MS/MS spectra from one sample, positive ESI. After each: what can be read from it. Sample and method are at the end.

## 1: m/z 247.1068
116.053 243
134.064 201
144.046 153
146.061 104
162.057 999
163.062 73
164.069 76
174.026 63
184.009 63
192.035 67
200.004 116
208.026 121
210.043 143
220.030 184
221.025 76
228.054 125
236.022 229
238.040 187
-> Best ion formula, uncertain: C13H15N2O3+. Some main peaks are unassigned, so the spectrum may be mixed. Observed at 2.8 min.

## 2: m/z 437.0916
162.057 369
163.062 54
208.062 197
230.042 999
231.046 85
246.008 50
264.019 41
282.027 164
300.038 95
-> Best ion formula, uncertain: C20H18N2NaO8+. Observed at 2.8 min.
Assigned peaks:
230.042: C10H9NNaO4+
208.062: C10H10NO4+

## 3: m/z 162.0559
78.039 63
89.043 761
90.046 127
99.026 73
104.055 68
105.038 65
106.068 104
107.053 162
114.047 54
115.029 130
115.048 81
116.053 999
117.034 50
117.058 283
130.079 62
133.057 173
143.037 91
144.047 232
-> Best ion formula, uncertain: C6H12NO2S+. This spectrum alone may not be enough to confirm it. Observed at 2.8 min.
Assigned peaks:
144.047: C6H10NOS+ (loss of H2O)
116.053: C5H10NS+ (loss of CH2O2)
107.053: C4H11OS+ (loss of C2HNO)
106.068: C4H12NS+ (loss of C2O2)
105.038: C4H9OS+ (loss of C2H3NO)
99.026: C5H7S+ (loss of CH5NO2)

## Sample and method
Organism or sample type: Mus musculus
Acquired on: maXis 4G
Material: feces
Time: time point 1
Treatment: glycocholic acid gavage
Extract: methanol-water (7:3)
Data set: Bile acids gavage experiment
